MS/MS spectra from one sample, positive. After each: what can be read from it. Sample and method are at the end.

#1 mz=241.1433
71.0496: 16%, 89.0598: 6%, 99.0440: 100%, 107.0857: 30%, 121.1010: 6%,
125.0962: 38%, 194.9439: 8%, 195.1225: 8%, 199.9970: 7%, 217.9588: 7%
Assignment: C13H21O4+; most likely C13H20O4 as [M+H]+. No structure assigned. RT 171 s.
Possible structures for C13H20O4 [M+H]+ (probability): 6,6-dimethylundecane-2,5,7,10-tetrone, CC(=O)CCC(=O)C(C)(C)C(=O)CCC(C)=O (in silico), p=0.13; tridecane-2,5,9,12-tetrone, CC(=O)CCC(=O)CCCC(=O)CCC(C)=O, p=0.08; CC12CCC3(OO1)C(C)(C)CCC(=O)C3(C)O2, p=0.03; not listed, p=0.76
Peaks: 125.0962 C8H13O+ (C5H8O3 lost); 121.1010 C9H13+ (C4H8O4 lost); 107.0857 C8H11+ (C5H10O4 lost); 99.0440 C5H7O2+ (C8H14O2 lost); 89.0598 C4H9O2+ (C9H12O2 lost); 71.0496 C4H7O+ (C9H14O3 lost)

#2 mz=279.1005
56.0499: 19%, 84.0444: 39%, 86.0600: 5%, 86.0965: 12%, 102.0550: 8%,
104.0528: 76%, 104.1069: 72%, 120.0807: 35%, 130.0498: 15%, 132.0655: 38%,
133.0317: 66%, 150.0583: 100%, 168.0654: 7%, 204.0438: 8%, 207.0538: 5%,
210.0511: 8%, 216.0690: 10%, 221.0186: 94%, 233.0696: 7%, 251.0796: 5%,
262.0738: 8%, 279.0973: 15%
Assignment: [M+H]+ of C10H18N2O5S; best candidate, uncertain: gamma-Glutamylmethionine, CSCCC(NC(=O)CCC(N)C(=O)O)C(=O)O. RT 30 s.
Possible structures for C10H18N2O5S [M+H]+ (probability): gamma-Glutamylmethionine, CSCCC(NC(=O)CCC(N)C(=O)O)C(=O)O, p=0.64; not listed, p=0.36
Peaks: 262.0738 C10H16NO5S+ (NH3 lost); 216.0690 C9H14NO3S+ (CH5NO2 lost); 168.0654 C8H10NO3+ (C2H9NO2S lost); 150.0583 C5H12NO2S+ (C5H7NO3 lost); 133.0317 C5H9O2S+ (C5H10N2O3 lost); 132.0655 C5H10NO3+ (C5H9NO2S lost); 130.0498 C5H8NO3+ (C5H11NO2S lost); 120.0807 C8H10N+ (C2H9NO5S lost); 104.1069 C5H14NO+ (C5H5NO4S lost); 104.0528 C4H10NS+ (C6H9NO5 lost); 102.0550 C4H8NO2+ (C6H11NO3S lost); 86.0965 C5H12N+ (C5H7NO5S lost); 86.0600 C4H8NO+ (C6H11NO4S lost); 84.0444 C4H6NO+ (C6H13NO4S lost); 56.0499 C3H6N+

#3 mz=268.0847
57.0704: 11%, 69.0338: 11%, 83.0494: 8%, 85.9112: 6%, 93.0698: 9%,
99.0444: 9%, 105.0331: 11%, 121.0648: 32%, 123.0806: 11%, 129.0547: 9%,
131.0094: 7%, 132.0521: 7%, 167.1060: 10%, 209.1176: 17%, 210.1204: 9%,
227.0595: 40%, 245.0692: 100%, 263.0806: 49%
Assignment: Fragments with one fitting formula: 129.0547 C6H9O3+, 123.0806 C8H11O+, 121.0648 C8H9O+, 99.0444 C5H7O2+, 93.0698 C7H9+, 83.0494 C5H7O+, 69.0338 C4H5O+, 57.0704 C4H9+. RT 196 s.

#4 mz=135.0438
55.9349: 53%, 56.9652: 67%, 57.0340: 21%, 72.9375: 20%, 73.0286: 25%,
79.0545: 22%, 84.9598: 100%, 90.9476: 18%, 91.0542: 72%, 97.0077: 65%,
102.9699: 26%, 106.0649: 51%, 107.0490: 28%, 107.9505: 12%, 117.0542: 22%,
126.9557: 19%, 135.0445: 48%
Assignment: Tentative composition C8H7O2+. May be an in-source fragment. RT 82 s.

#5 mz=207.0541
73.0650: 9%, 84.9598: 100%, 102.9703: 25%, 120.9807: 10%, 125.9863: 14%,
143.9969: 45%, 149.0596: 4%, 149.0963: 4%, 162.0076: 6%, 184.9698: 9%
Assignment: Reads as calcium adduct ion (CaC6H15O5+). RT 176 s.

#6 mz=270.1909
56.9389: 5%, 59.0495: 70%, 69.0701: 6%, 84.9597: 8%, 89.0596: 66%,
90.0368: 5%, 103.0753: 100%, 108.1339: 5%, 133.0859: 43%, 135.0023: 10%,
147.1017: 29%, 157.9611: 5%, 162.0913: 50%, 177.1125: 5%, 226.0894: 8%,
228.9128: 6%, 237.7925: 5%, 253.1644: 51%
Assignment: Likely 2,5,8,11,14-Pentaoxahexadecan-16-ol, COCCOCCOCCOCCOCCO (C11H24O6, [M+NH4]+). Class: Organooxygen compounds. RT 129 s.
Possible structures for C11H24O6 [M+NH4]+ (probability): 2,5,8,11,14-Pentaoxahexadecan-16-ol, COCCOCCOCCOCCOCCO, p=0.89; not listed, p=0.11
Peaks: 253.1644 C11H25O6+ (NH3 lost); 177.1125 C8H17O4+ (C3H11NO2 lost); 147.1017 C7H15O3+ (C4H13NO3 lost); 133.0859 C6H13O3+ (C5H15NO3 lost); 103.0753 C5H11O2+ (C6H17NO4 lost); 89.0596 C4H9O2+ (C7H19NO4 lost); 69.0701 C5H9+; 59.0495 C3H7O+

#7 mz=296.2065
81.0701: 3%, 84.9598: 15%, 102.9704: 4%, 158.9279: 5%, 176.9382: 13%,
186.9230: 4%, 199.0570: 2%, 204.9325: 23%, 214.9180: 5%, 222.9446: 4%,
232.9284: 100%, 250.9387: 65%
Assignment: Likely inorganic or metal-containing ion. RT 166 s.

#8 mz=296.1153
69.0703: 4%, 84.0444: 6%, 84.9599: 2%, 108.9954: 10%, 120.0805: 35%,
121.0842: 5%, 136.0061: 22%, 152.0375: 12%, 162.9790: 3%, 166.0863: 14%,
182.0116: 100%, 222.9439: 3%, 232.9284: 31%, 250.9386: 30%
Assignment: C11H22NO6S+; most likely C11H21NO6S as [M+H]+. No structure assigned. RT 98 s.
Possible structures for C11H21NO6S [M+H]+ (probability): CCCCCC(=O)CC(NCCS(=O)(=O)O)C(=O)O (in silico), p=0.19; not listed, p=0.81
Peaks: 182.0116 C4H8NO5S+ (C7H14O lost); 166.0863 C9H12NO2+ (C2H10O4S lost); 152.0375 C4H10NO3S+ (C7H12O3 lost); 136.0061 C3H6NO3S+ (C8H16O3 lost); 120.0805 C8H10N+ (C3H12O6S lost); 108.9954 C2H5O3S+ (C9H17NO3 lost); 84.0444 C4H6NO+; 69.0703 C5H9+

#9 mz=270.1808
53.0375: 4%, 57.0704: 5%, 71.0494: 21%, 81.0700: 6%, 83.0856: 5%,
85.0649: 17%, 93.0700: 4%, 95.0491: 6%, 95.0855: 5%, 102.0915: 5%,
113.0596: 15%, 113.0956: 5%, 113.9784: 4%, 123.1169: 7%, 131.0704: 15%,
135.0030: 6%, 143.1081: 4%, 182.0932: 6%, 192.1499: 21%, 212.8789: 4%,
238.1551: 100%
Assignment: C13H24N3O3+; most likely C13H23N3O3 as [M+H]+. No structure assigned. A better scan would help confirm this. RT 183 s.
Peaks: 238.1551 C12H20N3O2+ (CH4O lost); 192.1499 C11H18N3+ (C2H6O3 lost); 182.0932 C8H12N3O2+ (C5H12O lost); 131.0704 C6H11O3+ (C7H13N3 lost); 123.1169 C9H15+ (C4H9N3O3 lost); 113.0956 C7H13O+ (C6H11N3O2 lost); 113.0596 C6H9O2+ (C7H15N3O lost); 102.0915 C5H12NO+ (C8H12N2O2 lost); 95.0855 C7H11+ (C6H13N3O3 lost); 95.0491 C6H7O+ (C7H17N3O2 lost); 93.0700 C7H9+ (C6H15N3O3 lost); 85.0649 C5H9O+ (C8H15N3O2 lost); 83.0856 C6H11+ (C7H13N3O3 lost); 81.0700 C6H9+ (C7H15N3O3 lost); 71.0494 C4H7O+ (C9H17N3O2 lost); 57.0704 C4H9+

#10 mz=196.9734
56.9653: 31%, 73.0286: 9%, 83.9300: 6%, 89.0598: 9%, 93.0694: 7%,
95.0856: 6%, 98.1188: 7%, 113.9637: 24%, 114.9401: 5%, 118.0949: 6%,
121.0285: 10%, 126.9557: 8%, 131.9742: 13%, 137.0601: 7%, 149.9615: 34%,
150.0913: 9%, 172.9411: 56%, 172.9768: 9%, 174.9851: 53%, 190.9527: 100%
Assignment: Likely inorganic or metal-containing ion. RT 40 s.

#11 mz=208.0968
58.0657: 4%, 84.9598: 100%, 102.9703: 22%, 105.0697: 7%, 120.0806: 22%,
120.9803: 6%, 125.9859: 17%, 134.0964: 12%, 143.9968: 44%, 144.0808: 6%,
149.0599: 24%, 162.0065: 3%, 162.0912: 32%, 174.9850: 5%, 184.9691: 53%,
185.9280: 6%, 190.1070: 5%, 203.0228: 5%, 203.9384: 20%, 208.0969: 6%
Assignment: Tentative composition C11H14NO3+. Some main peaks are unassigned, so the spectrum may be mixed. RT 46 s.

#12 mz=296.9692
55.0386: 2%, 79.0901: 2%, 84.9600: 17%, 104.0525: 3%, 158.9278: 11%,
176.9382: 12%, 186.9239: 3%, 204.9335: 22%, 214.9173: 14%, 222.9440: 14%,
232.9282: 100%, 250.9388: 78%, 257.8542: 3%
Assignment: Likely inorganic or metal-containing ion. RT 146 s.

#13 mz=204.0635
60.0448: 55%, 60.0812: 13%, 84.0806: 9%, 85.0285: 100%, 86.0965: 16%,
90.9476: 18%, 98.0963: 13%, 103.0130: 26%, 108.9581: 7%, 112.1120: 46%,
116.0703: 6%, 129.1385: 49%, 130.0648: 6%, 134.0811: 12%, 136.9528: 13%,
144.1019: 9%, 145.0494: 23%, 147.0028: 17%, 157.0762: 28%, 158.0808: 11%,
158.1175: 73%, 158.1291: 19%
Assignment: Fragments with one fitting formula: 130.0648 C9H8N+, 116.0703 C5H10NO2+, 85.0285 C4H5O2+, 84.0806 C5H10N+, 60.0812 C3H10N+, 60.0448 C2H6NO+. Often a marker: 85.0285 (the acylcarnitine marker); isomers are possible. RT 23 s.

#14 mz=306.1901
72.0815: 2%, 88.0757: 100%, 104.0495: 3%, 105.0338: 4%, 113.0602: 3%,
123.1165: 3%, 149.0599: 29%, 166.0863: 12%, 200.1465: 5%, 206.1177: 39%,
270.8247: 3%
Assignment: Candidate ion formulas, none certain: C14H28NO6+, score 0.75. If C14H28NO6+: fragments: 206.1177 C12H16NO2+, 166.0863 C9H12NO2+, 149.0599 C9H9O2+, 88.0757 C4H10NO+. RT 175 s.

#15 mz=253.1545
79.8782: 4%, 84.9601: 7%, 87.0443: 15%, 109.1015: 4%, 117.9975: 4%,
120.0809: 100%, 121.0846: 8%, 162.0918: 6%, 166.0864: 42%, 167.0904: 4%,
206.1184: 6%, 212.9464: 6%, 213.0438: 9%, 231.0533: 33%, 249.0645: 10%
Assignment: Tentative composition C13H21N2O3+. This spectrum alone may not be enough to confirm it. RT 163 s.
Peaks: 206.1184 C12H16NO2+ (CH5NO lost); 166.0864 C9H12NO2+ (C4H9NO lost); 162.0918 C10H12NO+ (C3H9NO2 lost); 120.0809 C8H10N+ (C5H11NO3 lost); 87.0443 C4H7O2+ (C9H14N2O lost)

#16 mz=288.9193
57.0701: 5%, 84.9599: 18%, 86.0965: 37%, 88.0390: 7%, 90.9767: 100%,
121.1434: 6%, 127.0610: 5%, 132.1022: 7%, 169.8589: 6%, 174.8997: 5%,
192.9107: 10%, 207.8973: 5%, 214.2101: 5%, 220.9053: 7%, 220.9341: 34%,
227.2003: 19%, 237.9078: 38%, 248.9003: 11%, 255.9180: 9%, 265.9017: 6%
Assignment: Likely inorganic or metal-containing ion. RT 126 s.

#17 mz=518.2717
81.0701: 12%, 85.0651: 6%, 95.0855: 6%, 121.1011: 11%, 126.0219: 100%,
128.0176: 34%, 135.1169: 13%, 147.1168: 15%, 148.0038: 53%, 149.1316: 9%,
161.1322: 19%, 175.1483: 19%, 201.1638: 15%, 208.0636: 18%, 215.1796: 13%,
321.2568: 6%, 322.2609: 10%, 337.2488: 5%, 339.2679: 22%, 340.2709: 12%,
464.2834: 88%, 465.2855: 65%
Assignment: Fragments with one fitting formula: 161.1322 C12H17+, 147.1168 C11H15+, 135.1169 C10H15+, 121.1011 C9H13+, 95.0855 C7H11+, 85.0651 C5H9O+, 81.0701 C6H9+. RT 234 s.

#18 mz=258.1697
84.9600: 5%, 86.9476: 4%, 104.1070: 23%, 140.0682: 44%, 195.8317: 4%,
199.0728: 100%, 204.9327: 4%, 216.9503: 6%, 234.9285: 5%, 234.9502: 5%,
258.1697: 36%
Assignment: Tentative composition C13H24NO4+. This ion alone may not settle the call. Some main peaks are unassigned, so the spectrum may be mixed. RT 187 s.

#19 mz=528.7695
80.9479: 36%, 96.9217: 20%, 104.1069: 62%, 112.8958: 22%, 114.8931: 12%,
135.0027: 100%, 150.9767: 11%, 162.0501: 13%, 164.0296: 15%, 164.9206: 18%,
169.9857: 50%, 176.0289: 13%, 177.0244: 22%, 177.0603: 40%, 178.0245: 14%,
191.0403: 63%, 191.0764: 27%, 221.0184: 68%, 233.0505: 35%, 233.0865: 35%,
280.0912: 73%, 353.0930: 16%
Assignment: Fragments with one fitting formula: 104.1069 C5H14NO+. Often a marker: 104.1069 (choline); isomers are possible. RT 18 s.

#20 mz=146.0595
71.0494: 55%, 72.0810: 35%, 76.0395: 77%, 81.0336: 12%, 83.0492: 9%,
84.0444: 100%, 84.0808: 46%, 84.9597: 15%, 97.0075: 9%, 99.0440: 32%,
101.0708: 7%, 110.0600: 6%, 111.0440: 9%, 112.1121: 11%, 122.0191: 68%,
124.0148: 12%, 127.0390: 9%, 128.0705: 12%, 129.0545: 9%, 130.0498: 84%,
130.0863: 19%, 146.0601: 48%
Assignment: Tentative composition C9H8NO+. A better scan would help confirm this. Some main peaks are unassigned, so the spectrum may be mixed. RT 31 s.

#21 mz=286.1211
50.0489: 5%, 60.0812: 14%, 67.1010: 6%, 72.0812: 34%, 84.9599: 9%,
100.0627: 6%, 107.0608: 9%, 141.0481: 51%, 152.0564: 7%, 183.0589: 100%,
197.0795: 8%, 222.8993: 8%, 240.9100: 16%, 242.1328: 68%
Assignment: Tentative composition C12H20N3O3S+. RT 182 s.
Peaks: 242.1328 C11H20N3OS+ (CO2 lost); 183.0589 C8H11N2OS+ (C4H9NO2 lost); 141.0481 C6H9N2S+ (C6H11NO3 lost); 107.0608 C6H7N2+ (C6H13NO3S lost); 72.0812 C4H10N+; 60.0812 C3H10N+

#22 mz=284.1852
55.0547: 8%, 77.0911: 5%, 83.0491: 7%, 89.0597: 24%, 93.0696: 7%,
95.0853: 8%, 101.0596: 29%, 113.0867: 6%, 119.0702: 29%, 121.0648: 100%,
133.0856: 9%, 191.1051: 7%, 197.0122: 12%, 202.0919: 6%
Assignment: C15H26NO4+; most likely C15H22O4 as [M+NH4]+. No structure assigned. RT 185 s.
Peaks: 121.0648 C8H9O+ (C7H17NO3 lost); 119.0702 C5H11O3+ (C10H15NO lost); 101.0596 C5H9O2+ (C10H17NO2 lost); 95.0853 C7H11+ (C8H15NO4 lost); 93.0696 C7H9+ (C8H17NO4 lost); 83.0491 C5H7O+; 55.0547 C4H7+
